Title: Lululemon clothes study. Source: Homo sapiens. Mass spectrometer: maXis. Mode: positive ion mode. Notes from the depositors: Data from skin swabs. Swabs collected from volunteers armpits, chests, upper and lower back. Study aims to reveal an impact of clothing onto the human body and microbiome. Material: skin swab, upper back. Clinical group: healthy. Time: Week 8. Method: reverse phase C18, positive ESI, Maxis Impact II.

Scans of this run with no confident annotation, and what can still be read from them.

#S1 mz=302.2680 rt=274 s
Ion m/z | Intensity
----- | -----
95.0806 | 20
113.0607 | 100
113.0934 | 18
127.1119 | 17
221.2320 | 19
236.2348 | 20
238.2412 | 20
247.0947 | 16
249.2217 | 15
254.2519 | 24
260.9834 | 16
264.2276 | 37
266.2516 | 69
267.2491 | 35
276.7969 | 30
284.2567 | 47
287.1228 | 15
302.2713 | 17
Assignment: Tentative composition C17H36NO3+. Some main peaks are unassigned, so the spectrum may be mixed.

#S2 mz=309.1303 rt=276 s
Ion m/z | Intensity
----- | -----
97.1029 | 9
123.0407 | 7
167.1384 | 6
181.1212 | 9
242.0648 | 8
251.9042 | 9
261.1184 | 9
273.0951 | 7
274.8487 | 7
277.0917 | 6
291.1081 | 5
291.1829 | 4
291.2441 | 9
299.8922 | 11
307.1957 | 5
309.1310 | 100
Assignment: Tentative composition C14H22NaO6+. This ion alone may not settle the call.

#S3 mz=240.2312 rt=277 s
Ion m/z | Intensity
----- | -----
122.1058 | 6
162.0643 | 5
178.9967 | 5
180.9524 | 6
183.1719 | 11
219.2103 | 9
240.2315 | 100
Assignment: Tentative composition C15H30NO+. This scan alone may not settle the call.

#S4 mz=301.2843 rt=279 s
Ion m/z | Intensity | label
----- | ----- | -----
95.0845 | 2 | 
109.1032 | 3 | 
147.0699 | 3 | 
183.0400 | 5 | 
183.1775 | 5 | 
184.1734 | 3 | 
235.1712 | 2 | 
240.2317 | 100 | C15H30NO+ (loss of C2H7NO)
240.2725 | 4 | 
241.2327 | 18 | 
242.2419 | 5 | 
257.1051 | 4 | 
266.2473 | 3 | 
269.9254 | 3 | 
283.1245 | 3 | 
283.1614 | 3 | 
285.9362 | 4 | 
301.2842 | 48 | C17H37N2O2+ (precursor)
Assignment: Likely formula C17H36N2O2 ([M+H]+, ion C17H37N2O2+). This scan alone may not settle the call.
Ranked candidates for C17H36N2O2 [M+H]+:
  lauramidopropyl dimethylamine oxide, CCCCCCCCCCCC(=O)NCCC[N+](C)(C)[O-] 40%
  none of these 60%

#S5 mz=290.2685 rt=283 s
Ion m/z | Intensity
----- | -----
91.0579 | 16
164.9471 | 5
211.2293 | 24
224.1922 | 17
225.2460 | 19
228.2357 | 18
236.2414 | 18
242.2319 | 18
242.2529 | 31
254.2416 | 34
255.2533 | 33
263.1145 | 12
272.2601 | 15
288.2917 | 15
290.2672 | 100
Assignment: Tentative composition C16H36NO3+. This ion alone may not settle the call.

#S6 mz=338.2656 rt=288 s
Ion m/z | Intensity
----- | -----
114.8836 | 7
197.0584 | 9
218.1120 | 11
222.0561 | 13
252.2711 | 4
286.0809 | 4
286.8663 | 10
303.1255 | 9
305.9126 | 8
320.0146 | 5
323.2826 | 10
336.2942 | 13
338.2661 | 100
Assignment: Composition C18H37NNaO3+; not identified further. This ion alone may not settle the call.

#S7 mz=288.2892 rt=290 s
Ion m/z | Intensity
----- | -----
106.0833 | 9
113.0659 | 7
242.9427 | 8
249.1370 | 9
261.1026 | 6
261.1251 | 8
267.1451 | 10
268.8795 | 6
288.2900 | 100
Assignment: Tentative composition C17H38NO2+. This scan alone may not settle the call.

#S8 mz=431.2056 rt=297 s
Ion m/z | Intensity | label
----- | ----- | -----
81.0368 | 16 | 
93.0699 | 16 | C7H9+
105.0716 | 19 | C8H9+
106.0771 | 15 | 
111.0421 | 16 | 
119.0771 | 14 | 
133.0643 | 72 | C9H9O+
134.0669 | 34 | 
147.0651 | 16 | C6H11O4+
153.0439 | 15 | 
259.0663 | 18 | 
279.1196 | 15 | C15H19O5+
297.1340 | 100 | C15H21O6+
297.1754 | 21 | 
298.1404 | 21 | 
339.1233 | 17 | 
385.1960 | 28 | 
429.2840 | 21 | 
Assignment: Likely formula C24H30O7 ([M+H]+, ion C24H31O7+). This scan alone may not settle the call.
